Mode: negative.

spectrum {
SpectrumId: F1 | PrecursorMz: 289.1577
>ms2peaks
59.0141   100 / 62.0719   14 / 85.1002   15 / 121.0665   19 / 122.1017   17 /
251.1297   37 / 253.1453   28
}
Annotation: Small ions: 121.0665 C8H9O-, 59.0141 C2H3O2-. Collision energy 27.5.

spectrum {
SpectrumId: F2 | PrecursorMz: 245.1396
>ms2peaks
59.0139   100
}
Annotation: Likely formula C12H22O5 ([M-H]-, ion C12H21O5-). (p = 0.90). Collision energy 27.5.
Fragment ions: 59.0139 = C2H3O2-

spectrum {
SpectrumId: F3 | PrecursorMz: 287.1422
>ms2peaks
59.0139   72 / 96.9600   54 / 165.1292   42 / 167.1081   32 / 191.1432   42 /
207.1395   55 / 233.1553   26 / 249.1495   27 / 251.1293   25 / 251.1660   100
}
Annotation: Best ion formula, uncertain: C15H24ClO3-. (p = 0.70). Collision energy 27.5.
Fragment ions: 251.1660 = C15H23O3- loss of HCl; 233.1553 = C15H21O2- loss of H3ClO; 207.1395 = C13H19O2- loss of C2H5ClO; 167.1081 = C10H15O2-; 165.1292 = C11H17O-; 59.0139 = C2H3O2-

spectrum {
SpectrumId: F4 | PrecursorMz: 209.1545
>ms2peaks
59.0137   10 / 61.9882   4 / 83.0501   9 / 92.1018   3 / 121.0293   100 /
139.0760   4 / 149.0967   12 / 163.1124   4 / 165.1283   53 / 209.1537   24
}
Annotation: Composition C13H21O2-; not identified further. Collision energy 27.5.

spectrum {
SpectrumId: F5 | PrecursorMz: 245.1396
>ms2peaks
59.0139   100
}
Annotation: Likely formula C12H22O5 ([M-H]-, ion C12H21O5-). (p = 0.90). Collision energy 27.5.
Fragment ions: 59.0139 = C2H3O2-

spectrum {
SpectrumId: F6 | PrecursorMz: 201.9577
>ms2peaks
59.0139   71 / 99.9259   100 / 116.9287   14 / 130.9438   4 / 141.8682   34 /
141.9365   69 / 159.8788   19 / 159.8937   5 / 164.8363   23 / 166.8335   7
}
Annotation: Likely inorganic or metal-containing ion. (p = 0.80). Collision energy 27.5.

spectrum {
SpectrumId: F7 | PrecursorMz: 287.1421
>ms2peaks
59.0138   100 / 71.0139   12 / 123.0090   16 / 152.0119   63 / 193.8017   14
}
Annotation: Ranked ion formulas (unconfirmed): C14H24O4P- 0.49. Small ions: 71.0139 C3H3O2-, 59.0138 C2H3O2-. Collision energy 27.5.

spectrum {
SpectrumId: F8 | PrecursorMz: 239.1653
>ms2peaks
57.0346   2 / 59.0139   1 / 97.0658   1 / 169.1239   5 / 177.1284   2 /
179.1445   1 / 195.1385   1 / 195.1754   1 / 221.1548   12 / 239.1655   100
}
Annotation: Tentatively the lipid FA 14:2;O (C14H24O3, [M-H]-). (p = 0.55). Collision energy 27.5.
Fragment ions: 239.1655 = C14H23O3- (precursor); 221.1548 = C14H21O2- loss of H2O; 195.1754 = C13H23O- loss of CO2; 195.1385 = C12H19O2- loss of C2H4O; 179.1445 = C12H19O- loss of C2H4O2; 177.1284 = C12H17O- loss of C2H6O2; 169.1239 = C10H17O2- loss of C4H6O; 97.0658 = C6H9O-; 59.0139 = C2H3O2-; 57.0346 = C3H5O-

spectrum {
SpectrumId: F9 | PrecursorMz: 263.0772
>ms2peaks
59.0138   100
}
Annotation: Likely formula C10H16O8 ([M-H]-, ion C10H15O8-). (p = 0.75). Collision energy 27.5.
Fragment ions: 59.0138 = C2H3O2-

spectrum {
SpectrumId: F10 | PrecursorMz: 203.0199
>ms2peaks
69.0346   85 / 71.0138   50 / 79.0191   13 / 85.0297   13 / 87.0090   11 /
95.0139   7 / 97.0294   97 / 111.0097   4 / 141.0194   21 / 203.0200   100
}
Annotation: [M-H]- of C7H8O7; best candidate, uncertain: Daucic acid, O=C(O)C1=CC(O)C(O)C(C(=O)O)O1. (p = 0.62). Collision energy 27.5.
Candidates for C7H8O7 [M-H]-, with the chance of each: 0.62 Daucic acid, O=C(O)C1=CC(O)C(O)C(C(=O)O)O1; 0.04 O=C(O)CC(O)C1OC(=O)C(O)=C1O; 0.34 something else
Fragment ions: 203.0200 = C7H7O7- (precursor); 141.0194 = C6H5O4- loss of CH2O3; 111.0097 = C5H3O3- loss of C2H4O4; 97.0294 = C5H5O2-; 95.0139 = C5H3O2-; 87.0090 = C3H3O3-; 85.0297 = C4H5O2-; 79.0191 = C5H3O-; 71.0138 = C3H3O2-; 69.0346 = C4H5O-

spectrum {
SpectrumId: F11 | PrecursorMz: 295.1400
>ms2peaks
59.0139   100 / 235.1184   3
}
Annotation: Likely formula C10H20O6 ([M+CH3COO]-, ion C12H23O8-). (p = 0.87). Collision energy 27.5.
Fragment ions: 59.0139 = C2H3O2-

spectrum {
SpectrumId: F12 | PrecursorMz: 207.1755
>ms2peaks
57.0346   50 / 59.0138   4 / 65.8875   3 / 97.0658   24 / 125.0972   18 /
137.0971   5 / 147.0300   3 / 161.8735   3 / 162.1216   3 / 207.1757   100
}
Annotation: Likely formula C14H24O ([M-H]-, ion C14H23O-). (p = 0.85). Collision energy 27.5.
Fragment ions: 207.1757 = C14H23O- (precursor); 137.0971 = C9H13O- loss of C5H10; 125.0972 = C8H13O- loss of C6H10; 97.0658 = C6H9O-; 57.0346 = C3H5O-

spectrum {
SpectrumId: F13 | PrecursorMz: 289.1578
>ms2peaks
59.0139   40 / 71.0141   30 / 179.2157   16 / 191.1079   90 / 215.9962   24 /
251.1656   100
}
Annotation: Small ions: 71.0141 C3H3O2-, 59.0139 C2H3O2-. Collision energy 27.5.

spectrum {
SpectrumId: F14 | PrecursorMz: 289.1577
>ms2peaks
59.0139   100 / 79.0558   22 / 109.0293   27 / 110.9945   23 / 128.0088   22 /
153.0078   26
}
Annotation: Small ions: 79.0558 C6H7-, 59.0139 C2H3O2-. Collision energy 27.5.

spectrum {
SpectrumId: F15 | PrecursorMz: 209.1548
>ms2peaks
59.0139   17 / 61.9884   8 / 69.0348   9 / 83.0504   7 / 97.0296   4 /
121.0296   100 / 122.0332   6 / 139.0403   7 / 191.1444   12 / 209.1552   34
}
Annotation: Best ion formula, uncertain: C13H21O2-. Much of the strong signal is not assigned to this ion. Collision energy 27.5.

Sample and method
Organism listed for the study: Illicium henryi
Acquired on: Q Exactive
Data set: Reference metabolome of Illicium henryi, several tissues, redundant spectra removed
